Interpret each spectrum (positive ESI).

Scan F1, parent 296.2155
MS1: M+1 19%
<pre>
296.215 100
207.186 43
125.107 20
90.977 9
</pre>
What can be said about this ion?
Tentative formulas, best first: C16H30N3S+ 0.82. Top candidate: [M+H]+ of C16H29N3S. Assuming C16H30N3S+: main product ions: 207.186 C13H23N2+, 125.107 C7H13N2+. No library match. RT = 22.1 min CE 21.

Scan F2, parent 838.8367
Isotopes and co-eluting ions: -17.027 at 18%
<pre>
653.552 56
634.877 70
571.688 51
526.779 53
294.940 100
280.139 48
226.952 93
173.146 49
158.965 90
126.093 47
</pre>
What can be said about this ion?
Probably not a sample metabolite as such: salt cluster ion, C12H8O20F6Na11+. This scan alone may not settle the call. RT = 22.1 min CE 21.

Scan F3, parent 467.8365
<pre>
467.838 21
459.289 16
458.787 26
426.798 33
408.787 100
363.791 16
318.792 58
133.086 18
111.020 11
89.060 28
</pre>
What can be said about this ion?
Reads as inorganic or metal-containing ion. The spectrum may be mixed. RT = 22.1 min CE 21.

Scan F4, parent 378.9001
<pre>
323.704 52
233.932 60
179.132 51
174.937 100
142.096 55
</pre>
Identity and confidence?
Reads as inorganic or metal-containing ion. RT = 22.1 min CE 21.

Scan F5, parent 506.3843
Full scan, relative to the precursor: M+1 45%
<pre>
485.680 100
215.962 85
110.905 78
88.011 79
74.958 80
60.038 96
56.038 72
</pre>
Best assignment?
Ion formula probably C30H52NO5+. This scan alone may not settle the call. Some main peaks are unassigned, so the spectrum may be mixed. RT = 22.1 min CE 21.

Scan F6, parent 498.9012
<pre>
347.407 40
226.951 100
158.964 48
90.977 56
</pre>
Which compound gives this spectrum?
Reads as inorganic or metal-containing ion. RT = 22.1 min CE 21.

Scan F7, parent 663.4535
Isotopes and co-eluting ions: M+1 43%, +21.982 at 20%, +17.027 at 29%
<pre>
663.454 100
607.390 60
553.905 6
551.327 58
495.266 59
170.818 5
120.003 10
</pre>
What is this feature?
[M+H]+ of C42H63O4P; probably Tris(2,4-di-tert-butylphenyl)phosphate, CC(C)(C)c1ccc(OP(=O)(Oc2ccc(C(C)(C)C)cc2C(C)(C)C)Oc2ccc(C(C)(C)C)cc2C(C)(C)C)c(C(C)(C)C)c1 or a near isomer. RT = 22.1 min CE 21.
Peak assignments: 495.266 C30H40O4P+; 551.327 C34H48O4P+; 607.390 C38H56O4P+ (C4H8 lost); 663.454 C42H64O4P+ (precursor)
Candidates for C42H63O4P [M+H]+, with the chance of each: Tris(2,4-di-tert-butylphenyl)phosphate, CC(C)(C)c1ccc(OP(=O)(Oc2ccc(C(C)(C)C)cc2C(C)(C)C)Oc2ccc(C(C)(C)C)cc2C(C)(C)C)c(C(C)(C)C)c1, p=0.42; none of these, p=0.58

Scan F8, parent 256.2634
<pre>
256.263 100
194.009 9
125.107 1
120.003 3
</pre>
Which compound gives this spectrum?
Ion formula probably C16H34NO+. May be an in-source fragment. The spectrum may be mixed. RT = 22.1 min CE 21.

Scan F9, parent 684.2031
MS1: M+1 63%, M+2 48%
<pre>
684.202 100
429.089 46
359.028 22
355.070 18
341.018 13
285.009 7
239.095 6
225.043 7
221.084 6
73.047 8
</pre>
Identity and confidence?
Reads as siloxane background ion. RT = 22.1 min CE 21.

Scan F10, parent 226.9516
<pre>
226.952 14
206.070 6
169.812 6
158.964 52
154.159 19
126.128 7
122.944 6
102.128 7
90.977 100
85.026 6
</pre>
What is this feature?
Reads as inorganic or metal-containing ion. RT = 22.1 min CE 21.

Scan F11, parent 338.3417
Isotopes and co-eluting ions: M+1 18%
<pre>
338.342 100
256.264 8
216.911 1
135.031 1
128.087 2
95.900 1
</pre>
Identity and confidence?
Ion formula probably C22H44NO+. RT = 22.2 min CE 21.
Peak assignments: 256.264 C16H34NO+ (C6H10 lost); 338.342 C22H44NO+ (precursor)
Candidates for C22H43NO [M+H]+, with the chance of each: N-cyclohexylhexadecanamide, CCCCCCCCCCCCCCCC(=O)NC1CCCCC1, p=0.14; none of these, p=0.86

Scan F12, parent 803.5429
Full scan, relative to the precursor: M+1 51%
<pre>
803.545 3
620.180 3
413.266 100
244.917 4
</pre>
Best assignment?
Ion formula probably C48H76NaO8+. Class: Steroids and steroid derivatives. RT = 22.2 min CE 21.
Peak assignments: 413.266 C24H38NaO4+; 803.545 C48H76NaO8+ (precursor)

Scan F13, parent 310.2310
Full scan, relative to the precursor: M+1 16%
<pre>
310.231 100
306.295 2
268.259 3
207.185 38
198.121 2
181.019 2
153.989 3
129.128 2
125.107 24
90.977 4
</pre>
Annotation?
Tentatively N,N'-dicyclohexylthiomorpholine-4-carboximidamide, C1CCC(N=C(NC2CCCCC2)N2CCSCC2)CC1 (C17H31N3S, [M+H]+). This scan alone may not settle the call. RT = 22.2 min CE 21.
Peak assignments: 125.107 C7H13N2+; 207.185 C13H23N2+; 310.231 C17H32N3S+ (precursor)
Candidates for C17H31N3S [M+H]+, with the chance of each: N,N'-dicyclohexylthiomorpholine-4-carboximidamide, C1CCC(N=C(NC2CCCCC2)N2CCSCC2)CC1, p=0.52; none of these, p=0.48

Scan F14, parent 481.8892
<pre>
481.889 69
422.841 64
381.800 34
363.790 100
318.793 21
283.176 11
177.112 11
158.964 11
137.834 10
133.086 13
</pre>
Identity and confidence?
Reads as inorganic or metal-containing ion. RT = 22.2 min CE 21.

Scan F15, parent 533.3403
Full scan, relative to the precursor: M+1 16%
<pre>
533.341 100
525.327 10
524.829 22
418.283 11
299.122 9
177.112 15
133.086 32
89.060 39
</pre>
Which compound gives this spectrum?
Formula: undetermined. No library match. RT = 22.2 min CE 21.

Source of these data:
Source: Homo sapiens; human cytomegalovirus
MS platform: Thermo Orbitrap Exploris 240
Sample metadata: method: positive mode, reversed phase C18; treatment: HCMV infection with phosphonoacetic acid; material: cultured primary fibroblast cells; dose: 100 ug/mL; strain: primary human foreskin fibroblasts (HFF); time: 72 hours post infection
Dataset: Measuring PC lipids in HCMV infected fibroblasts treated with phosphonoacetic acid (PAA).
